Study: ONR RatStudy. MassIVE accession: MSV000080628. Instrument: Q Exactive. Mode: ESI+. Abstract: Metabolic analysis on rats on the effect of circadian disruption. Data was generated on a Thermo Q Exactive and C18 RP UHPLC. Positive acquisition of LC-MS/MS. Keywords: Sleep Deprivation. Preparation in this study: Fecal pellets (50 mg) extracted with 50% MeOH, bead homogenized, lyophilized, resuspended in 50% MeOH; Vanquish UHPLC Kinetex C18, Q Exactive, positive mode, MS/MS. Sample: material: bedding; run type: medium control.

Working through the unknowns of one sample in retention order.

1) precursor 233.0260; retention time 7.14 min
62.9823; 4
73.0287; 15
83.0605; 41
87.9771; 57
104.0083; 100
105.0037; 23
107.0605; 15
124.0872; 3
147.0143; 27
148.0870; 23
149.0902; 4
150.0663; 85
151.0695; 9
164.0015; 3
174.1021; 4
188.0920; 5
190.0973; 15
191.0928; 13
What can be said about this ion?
By mass alone: 73.0287 C3H5O2+.

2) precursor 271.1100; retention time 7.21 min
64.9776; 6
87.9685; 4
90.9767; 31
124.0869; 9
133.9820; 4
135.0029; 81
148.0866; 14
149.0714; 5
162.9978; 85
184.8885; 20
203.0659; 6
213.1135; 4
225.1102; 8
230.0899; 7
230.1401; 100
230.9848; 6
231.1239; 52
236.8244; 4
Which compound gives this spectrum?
No confident match or formula.

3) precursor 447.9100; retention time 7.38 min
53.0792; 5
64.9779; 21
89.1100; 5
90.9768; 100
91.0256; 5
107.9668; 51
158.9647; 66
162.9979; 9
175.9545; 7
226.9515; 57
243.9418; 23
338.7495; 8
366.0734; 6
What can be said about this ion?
Likely inorganic or metal-containing ion.

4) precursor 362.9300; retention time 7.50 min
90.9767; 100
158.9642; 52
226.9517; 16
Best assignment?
Reads as salt cluster ion (C2H9O10SNa6+).

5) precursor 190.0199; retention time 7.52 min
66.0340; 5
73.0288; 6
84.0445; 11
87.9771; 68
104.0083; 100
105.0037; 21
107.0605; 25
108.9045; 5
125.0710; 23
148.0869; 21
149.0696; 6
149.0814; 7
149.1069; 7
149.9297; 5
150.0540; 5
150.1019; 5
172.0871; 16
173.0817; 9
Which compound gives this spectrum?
Unassigned.

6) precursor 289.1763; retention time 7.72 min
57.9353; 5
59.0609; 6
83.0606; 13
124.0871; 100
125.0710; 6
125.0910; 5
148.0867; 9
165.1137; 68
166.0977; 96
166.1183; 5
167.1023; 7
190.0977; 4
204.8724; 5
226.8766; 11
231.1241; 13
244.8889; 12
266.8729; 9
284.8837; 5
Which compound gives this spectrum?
By mass alone: 148.0867 C8H10N3+, 83.0606 C4H7N2+, 59.0609 C2H7N2+. Candidate ion formulas, none certain: C14H21N6O+ (score 0.16, explains 62%).

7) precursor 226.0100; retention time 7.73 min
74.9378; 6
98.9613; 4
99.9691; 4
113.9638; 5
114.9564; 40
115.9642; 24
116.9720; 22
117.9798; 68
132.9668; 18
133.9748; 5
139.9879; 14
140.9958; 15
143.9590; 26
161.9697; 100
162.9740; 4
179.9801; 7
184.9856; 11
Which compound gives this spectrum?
Likely inorganic or metal-containing ion.

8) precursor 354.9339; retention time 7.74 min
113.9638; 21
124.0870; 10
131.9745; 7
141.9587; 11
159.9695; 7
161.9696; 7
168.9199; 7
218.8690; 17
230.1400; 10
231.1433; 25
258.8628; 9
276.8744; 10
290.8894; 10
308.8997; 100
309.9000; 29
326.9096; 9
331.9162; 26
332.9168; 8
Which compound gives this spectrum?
Likely inorganic or metal-containing ion.

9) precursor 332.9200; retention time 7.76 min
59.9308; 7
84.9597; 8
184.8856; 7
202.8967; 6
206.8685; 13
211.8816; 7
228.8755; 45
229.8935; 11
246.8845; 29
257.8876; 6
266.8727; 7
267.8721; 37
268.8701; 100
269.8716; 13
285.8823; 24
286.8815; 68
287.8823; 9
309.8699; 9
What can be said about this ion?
Likely inorganic or metal-containing ion.

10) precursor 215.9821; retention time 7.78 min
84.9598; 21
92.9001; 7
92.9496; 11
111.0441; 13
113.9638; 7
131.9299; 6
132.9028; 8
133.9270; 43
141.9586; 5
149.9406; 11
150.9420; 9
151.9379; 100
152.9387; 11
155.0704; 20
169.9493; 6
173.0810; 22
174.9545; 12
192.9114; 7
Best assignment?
Likely inorganic or metal-containing ion.

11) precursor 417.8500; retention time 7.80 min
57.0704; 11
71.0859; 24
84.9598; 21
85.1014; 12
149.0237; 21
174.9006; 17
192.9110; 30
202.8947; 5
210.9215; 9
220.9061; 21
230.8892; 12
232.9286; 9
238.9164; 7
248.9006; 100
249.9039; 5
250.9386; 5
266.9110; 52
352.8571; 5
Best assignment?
Likely inorganic or metal-containing ion.

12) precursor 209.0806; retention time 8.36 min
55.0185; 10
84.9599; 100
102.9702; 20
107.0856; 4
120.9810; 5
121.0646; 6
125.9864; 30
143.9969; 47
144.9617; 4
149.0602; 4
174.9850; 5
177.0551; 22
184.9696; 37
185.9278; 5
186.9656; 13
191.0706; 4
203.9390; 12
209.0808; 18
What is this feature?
Tentative composition C11H13O4+. The call may need more than this one scan. Much of the strong signal is not assigned to this ion.

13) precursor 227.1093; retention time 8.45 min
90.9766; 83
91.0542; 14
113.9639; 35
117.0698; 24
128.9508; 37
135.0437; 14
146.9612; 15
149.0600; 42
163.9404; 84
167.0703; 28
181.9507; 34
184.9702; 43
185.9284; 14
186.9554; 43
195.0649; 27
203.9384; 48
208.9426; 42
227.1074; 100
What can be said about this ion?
By mass alone: 91.0542 C7H7+. Possible markers: 91.0542 (benzyl or tropylium).

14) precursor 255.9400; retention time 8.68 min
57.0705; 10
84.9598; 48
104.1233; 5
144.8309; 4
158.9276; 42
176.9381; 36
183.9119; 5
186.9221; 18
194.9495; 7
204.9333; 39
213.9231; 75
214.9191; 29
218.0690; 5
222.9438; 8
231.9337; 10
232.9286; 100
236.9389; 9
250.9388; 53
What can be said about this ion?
Likely inorganic or metal-containing ion.
